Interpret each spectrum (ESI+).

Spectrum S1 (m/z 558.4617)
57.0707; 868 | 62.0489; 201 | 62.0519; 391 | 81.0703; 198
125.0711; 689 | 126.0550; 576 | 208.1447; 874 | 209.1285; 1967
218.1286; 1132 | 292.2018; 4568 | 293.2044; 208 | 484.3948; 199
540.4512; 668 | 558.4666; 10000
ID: Best ion formula, uncertain: C34H60N3O3+. Estimated probability 0.51. tR 522 s.
Peaks:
558.4666: C34H60N3O3+ precursor
218.1286: C12H16N3O+
209.1285: C11H17N2O2+
208.1447: C11H18N3O+
126.0550: C6H8NO2+
125.0711: C6H9N2O+
81.0703: C6H9+
57.0707: C4H9+

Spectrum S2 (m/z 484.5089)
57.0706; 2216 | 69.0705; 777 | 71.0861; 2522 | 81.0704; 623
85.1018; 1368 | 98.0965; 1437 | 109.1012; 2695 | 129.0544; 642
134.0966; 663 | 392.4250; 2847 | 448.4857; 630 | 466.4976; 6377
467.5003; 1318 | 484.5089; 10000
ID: Ion C31H66NO2+, likely [M+H]+ of C31H65NO2; structure open. tR 522 s.

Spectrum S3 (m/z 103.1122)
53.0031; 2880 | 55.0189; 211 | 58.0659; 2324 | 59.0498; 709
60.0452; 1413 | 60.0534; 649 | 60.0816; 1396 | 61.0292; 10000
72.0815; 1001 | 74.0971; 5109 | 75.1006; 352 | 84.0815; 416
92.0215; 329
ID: Fragments with one fitting formula: 74.0971 C4H12N+, 72.0815 C4H10N+, 59.0498 C3H7O+. tR 523 s.

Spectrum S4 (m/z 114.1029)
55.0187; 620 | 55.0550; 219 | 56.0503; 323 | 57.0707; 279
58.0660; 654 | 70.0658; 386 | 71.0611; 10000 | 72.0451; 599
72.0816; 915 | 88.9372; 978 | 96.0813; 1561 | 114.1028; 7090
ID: Ion C5H12N3+, likely [M+H]+ of C5H11N3; structure open. Estimated probability 0.73. tR 524 s.
Peaks:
114.1028: C5H12N3+ precursor
72.0816: C4H10N+ (loss of CH2N2)
71.0611: C3H7N2+ (loss of C2H5N)
58.0660: C3H8N+ (loss of C2H4N2)

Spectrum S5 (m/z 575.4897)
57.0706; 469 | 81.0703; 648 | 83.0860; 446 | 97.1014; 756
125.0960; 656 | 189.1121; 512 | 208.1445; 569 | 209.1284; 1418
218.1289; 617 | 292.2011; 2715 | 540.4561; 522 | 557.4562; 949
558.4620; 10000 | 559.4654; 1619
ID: Ion C34H63N4O3+, likely [M+NH4]+ of C34H59N3O3; structure open. tR 527 s.

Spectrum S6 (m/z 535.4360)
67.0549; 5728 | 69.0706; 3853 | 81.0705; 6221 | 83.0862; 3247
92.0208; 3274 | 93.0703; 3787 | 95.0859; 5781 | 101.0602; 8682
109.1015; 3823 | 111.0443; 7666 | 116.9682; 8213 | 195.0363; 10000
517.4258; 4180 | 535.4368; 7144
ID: Fragments with one fitting formula: 111.0443 C6H7O2+, 109.1015 C8H13+, 101.0602 C5H9O2+, 95.0859 C7H11+, 93.0703 C7H9+, 83.0862 C6H11+, 81.0705 C6H9+, 69.0706 C5H9+, 67.0549 C5H7+. tR 527 s.

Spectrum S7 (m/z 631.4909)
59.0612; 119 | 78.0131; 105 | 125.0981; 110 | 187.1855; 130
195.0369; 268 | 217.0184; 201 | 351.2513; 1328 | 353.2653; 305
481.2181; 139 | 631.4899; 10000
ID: Best ion formula, uncertain: C37H68NaO6+. Another ion of the same compound would help confirm this. Estimated probability 0.65. tR 527 s.
Peaks:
631.4899: C37H68NaO6+ precursor
351.2513: C19H36NaO4+

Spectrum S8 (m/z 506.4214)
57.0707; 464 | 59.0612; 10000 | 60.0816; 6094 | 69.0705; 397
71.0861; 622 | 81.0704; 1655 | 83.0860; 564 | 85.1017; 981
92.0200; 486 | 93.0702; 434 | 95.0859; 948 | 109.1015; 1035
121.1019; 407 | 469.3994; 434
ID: Fragments with one fitting formula: 109.1015 C8H13+, 95.0859 C7H11+, 85.1017 C6H13+, 83.0860 C6H11+, 81.0704 C6H9+, 71.0861 C5H11+. tR 528 s.

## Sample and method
Organism: Homo sapiens
MS platform: Q-Exactive MS
Study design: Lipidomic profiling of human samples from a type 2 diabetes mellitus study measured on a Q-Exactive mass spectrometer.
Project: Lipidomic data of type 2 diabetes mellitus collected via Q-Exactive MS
